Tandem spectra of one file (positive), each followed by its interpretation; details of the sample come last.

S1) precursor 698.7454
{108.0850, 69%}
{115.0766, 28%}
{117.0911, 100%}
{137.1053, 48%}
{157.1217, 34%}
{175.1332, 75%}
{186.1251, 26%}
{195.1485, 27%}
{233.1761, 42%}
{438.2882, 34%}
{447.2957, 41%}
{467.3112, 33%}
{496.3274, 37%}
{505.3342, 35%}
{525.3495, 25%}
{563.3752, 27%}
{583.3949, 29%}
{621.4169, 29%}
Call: Low-mass fragments fit 117.0911 C6H13O2+. No formula scored well. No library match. It comes off at 656 s.

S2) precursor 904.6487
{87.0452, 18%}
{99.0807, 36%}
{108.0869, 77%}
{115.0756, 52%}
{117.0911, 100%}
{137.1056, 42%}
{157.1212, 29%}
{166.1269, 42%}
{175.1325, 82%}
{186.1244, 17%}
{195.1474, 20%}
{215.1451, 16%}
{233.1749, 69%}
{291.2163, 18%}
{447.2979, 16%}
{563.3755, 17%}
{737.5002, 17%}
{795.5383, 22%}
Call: Low-mass fragments fit 117.0911 C6H13O2+, 115.0756 C6H11O2+, 99.0807 C6H11O+. No formula scored well. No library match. It comes off at 643 s.

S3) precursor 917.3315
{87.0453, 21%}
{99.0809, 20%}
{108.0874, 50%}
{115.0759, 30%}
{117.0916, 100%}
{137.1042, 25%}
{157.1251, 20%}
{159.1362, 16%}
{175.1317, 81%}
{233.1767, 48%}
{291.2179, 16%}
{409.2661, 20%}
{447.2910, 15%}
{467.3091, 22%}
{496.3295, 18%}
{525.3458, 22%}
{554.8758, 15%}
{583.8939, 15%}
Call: Low-mass fragments fit 117.0916 C6H13O2+, 115.0759 C6H11O2+, 99.0809 C6H11O+. No formula scored well. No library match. It comes off at 662 s.

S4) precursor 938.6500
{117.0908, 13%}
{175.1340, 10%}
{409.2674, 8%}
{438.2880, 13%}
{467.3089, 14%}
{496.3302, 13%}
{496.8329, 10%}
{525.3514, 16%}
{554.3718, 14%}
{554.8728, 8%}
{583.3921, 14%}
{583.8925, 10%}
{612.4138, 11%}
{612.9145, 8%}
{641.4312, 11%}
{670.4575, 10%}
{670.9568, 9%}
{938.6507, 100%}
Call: No formula scored well. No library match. It comes off at 671 s.

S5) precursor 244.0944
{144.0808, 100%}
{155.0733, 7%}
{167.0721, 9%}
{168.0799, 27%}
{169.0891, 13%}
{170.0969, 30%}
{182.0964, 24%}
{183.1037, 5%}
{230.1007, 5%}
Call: Low-mass fragments fit 144.0808 C10H10N+. Formula candidates: C12H13F3NO+, score 0.25. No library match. It comes off at 238 s.

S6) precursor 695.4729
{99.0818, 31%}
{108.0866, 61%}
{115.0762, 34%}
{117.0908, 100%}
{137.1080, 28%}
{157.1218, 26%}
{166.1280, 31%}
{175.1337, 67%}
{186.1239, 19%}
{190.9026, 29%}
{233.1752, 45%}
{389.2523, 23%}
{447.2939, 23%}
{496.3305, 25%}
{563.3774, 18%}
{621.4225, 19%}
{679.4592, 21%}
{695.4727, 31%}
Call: Low-mass fragments fit 137.1080 C8H13N2+, 117.0908 C6H13O2+. No formula scored well. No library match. It comes off at 667 s.

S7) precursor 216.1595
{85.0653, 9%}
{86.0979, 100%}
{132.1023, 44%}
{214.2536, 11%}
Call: Best ion formula, uncertain: C11H22NO3+. This spectrum alone may not be enough to confirm it. Some main peaks are unassigned, so the spectrum may be mixed. It comes off at 278 s.

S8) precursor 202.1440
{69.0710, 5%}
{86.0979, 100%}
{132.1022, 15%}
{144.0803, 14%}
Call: Best ion formula, uncertain: C10H20NO3+. This spectrum alone may not be enough to confirm it. It comes off at 247 s.

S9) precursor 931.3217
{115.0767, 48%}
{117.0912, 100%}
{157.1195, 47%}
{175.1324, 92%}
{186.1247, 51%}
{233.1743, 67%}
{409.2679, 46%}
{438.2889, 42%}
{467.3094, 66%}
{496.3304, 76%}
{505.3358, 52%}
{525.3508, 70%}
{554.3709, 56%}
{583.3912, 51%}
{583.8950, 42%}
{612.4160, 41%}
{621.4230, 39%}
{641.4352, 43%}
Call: Low-mass fragments fit 117.0912 C6H13O2+. No formula scored well. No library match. It comes off at 652 s.

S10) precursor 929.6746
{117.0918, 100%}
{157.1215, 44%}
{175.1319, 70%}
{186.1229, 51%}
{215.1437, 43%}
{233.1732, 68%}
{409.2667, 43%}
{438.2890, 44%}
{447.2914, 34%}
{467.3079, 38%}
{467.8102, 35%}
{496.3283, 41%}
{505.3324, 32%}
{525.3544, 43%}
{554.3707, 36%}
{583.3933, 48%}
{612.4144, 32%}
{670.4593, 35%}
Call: Low-mass fragments fit 117.0918 C6H13O2+. No formula scored well. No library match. It comes off at 647 s.

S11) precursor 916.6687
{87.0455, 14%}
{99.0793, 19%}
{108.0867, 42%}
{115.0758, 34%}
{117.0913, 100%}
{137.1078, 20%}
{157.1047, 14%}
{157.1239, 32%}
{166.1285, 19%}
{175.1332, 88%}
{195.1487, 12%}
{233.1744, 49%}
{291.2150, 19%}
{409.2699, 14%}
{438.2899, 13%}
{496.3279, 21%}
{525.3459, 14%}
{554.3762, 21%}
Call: Low-mass fragments fit 137.1078 C8H13N2+, 117.0913 C6H13O2+, 115.0758 C6H11O2+. No formula scored well. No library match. It comes off at 652 s.

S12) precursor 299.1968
{95.0504, 4%}
{112.1120, 11%} C7H14N+ loss of C8H13NO4
{122.0966, 17%} C8H12N+ loss of C7H15NO4
{124.1124, 13%} C8H14N+ loss of C7H13NO4
{130.0649, 100%} C9H8N+ loss of C6H19NO4
{131.0668, 9%}
{136.1143, 5%}
{139.1227, 8%} C8H15N2+ loss of C7H12O4
{140.1071, 5%} C8H14NO+ loss of C7H13NO3
{144.0796, 6%}
{186.0818, 7%}
{198.0764, 4%} C9H12NO4+ loss of C6H15N
{207.1846, 10%}
{236.1675, 7%}
{253.1910, 78%} C14H25N2O2+ loss of CH2O2
{254.1393, 11%} C13H20NO4+ loss of C2H7N
{254.1953, 14%}
{299.1974, 70%} C15H27N2O4+ (precursor)
Call: C15H27N2O4+; most likely C15H26N2O4 as [M+H]+. No structure assigned. Class: Carboxylic acids and derivatives. Confidence 0.76. It comes off at 254 s.

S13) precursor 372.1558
{116.0711, 12%} C5H10NO2+
{118.0656, 12%} C8H8N+
{125.0712, 100%} C6H9N2O+
{130.0653, 29%} C9H8N+
{144.0807, 17%} C10H10N+
{156.0810, 18%} C11H10N+
{158.0969, 90%} C11H12N+
{159.0927, 87%} C10H11N2+
{168.0795, 36%}
{171.0769, 86%} C7H11N2O3+
{183.0931, 11%}
{184.0766, 16%} C12H10NO+ loss of C7H12N2O4
{185.1076, 55%} C12H13N2+ loss of C7H9NO5
{196.0767, 13%} C13H10NO+ loss of C6H12N2O4
{202.0843, 33%}
{261.0891, 32%} C16H11N3O+•
{285.1306, 10%}
{311.1382, 15%}
Call: Best ion formula, uncertain: C19H22N3O5+. Confidence 0.63. It comes off at 234 s.

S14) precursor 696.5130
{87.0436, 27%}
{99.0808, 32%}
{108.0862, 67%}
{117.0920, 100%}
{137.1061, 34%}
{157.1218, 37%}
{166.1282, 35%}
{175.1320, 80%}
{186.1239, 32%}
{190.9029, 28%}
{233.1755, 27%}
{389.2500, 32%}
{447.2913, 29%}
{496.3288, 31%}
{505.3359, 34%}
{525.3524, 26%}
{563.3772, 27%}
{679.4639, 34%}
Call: Low-mass fragments fit 99.0808 C6H11O+. No formula scored well. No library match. It comes off at 646 s.

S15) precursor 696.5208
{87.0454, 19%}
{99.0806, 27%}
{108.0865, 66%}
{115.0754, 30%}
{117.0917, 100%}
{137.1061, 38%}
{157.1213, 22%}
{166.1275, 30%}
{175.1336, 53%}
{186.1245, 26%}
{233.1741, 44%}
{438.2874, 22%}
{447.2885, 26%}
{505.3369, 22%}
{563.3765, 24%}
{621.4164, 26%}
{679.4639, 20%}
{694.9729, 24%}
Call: Low-mass fragments fit 117.0917 C6H13O2+, 115.0754 C6H11O2+, 99.0806 C6H11O+. No formula scored well. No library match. It comes off at 647 s.

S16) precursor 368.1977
{236.1199, 1%}
{262.1343, 1%} C17H16N3+ loss of C4H10O3
{263.1389, 1%} C14H19N2O3+ loss of C7H7N
{276.1492, 2%} C18H18N3+ loss of C3H8O3
{277.1573, 14%} C18H19N3+•
{278.1649, 8%} C18H20N3+ loss of C3H6O3
{279.1703, 1%}
{285.1220, 1%}
{290.1626, 1%}
{350.1871, 2%} C21H24N3O2+ loss of H2O
{368.1976, 100%} C21H26N3O3+ (precursor)
Call: Best ion formula, uncertain: C21H26N3O3+. Confidence 0.70. It comes off at 239 s.

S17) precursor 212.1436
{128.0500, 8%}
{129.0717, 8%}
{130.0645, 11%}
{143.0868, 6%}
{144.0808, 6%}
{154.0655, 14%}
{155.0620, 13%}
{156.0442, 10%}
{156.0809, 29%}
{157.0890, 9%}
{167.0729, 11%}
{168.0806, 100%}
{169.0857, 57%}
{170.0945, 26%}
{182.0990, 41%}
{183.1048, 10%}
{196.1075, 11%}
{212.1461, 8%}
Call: The ion is C15H18N+. Another ion of the same compound would help confirm this. It comes off at 249 s.

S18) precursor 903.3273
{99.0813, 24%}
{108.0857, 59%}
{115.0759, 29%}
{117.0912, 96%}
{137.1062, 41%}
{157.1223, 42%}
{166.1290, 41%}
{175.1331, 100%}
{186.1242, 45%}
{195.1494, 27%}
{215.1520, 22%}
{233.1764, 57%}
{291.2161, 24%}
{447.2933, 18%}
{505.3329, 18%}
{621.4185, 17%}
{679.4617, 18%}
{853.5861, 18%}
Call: Low-mass fragments fit 157.1223 C9H17O2+, 117.0912 C6H13O2+, 115.0759 C6H11O2+. No formula scored well. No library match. It comes off at 638 s.

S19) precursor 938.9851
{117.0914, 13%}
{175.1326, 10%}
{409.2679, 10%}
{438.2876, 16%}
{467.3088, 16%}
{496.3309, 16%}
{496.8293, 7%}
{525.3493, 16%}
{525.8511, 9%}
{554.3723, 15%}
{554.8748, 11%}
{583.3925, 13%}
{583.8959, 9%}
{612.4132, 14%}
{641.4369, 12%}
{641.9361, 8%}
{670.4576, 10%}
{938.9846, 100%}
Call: Low-mass fragments fit 117.0914 C6H13O2+. No formula scored well. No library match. It comes off at 673 s.

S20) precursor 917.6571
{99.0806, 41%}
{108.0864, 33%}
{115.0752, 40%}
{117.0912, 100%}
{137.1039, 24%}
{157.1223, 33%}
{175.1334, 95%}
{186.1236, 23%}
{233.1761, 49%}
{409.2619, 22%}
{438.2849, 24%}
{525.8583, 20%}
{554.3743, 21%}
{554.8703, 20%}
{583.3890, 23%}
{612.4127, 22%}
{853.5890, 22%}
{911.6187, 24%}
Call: Low-mass fragments fit 157.1223 C9H17O2+, 117.0912 C6H13O2+, 115.0752 C6H11O2+, 99.0806 C6H11O+. No formula scored well. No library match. It comes off at 630 s.

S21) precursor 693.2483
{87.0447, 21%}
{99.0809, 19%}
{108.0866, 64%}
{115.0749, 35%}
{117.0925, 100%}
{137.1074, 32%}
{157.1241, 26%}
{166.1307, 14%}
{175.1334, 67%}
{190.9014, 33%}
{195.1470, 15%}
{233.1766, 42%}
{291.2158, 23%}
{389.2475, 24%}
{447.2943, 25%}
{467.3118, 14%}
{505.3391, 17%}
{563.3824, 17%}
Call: Low-mass fragments fit 137.1074 C8H13N2+, 99.0809 C6H11O+, 87.0447 C4H7O2+. No formula scored well. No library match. It comes off at 648 s.

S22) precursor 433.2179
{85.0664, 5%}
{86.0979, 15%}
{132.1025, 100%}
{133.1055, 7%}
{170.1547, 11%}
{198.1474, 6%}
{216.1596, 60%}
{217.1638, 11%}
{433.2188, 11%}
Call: Low-mass fragments fit 170.1547 C10H20NO+, 132.1025 C6H14NO2+. No formula scored well. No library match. It comes off at 277 s.

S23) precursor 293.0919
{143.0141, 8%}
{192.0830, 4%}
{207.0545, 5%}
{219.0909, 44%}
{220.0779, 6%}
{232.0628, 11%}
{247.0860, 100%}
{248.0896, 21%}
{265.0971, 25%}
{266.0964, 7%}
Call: C17H13N2O3+; most likely C17H12N2O3 as [M+H]+. No structure assigned. It comes off at 319 s.

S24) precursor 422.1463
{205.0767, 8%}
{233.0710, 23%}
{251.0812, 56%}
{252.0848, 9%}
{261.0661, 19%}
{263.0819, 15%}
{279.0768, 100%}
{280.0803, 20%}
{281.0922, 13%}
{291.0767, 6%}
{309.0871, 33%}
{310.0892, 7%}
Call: No formula scored well. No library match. It comes off at 234 s.

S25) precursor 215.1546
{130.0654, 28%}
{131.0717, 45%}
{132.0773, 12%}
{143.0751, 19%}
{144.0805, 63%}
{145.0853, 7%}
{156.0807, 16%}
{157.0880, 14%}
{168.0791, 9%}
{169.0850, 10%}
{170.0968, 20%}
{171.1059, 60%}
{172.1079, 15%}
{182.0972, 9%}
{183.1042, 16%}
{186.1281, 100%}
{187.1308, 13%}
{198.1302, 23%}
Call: Precursor loses C2H7N to 170.0968, C3H9N to 156.0807. Low-mass fragments fit 170.0968 C12H12N+, 156.0807 C11H10N+, 144.0805 C10H10N+, 130.0654 C9H8N+. Possible markers: 130.0654 (indole methylene). No formula scored well. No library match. It comes off at 223 s.

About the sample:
Source given for the study: food metagenome
Mass spectrometer: maXis
Run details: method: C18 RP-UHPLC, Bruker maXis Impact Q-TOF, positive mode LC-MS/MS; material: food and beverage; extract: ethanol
Dataset: Global Foodomics dataset 3500
Accession: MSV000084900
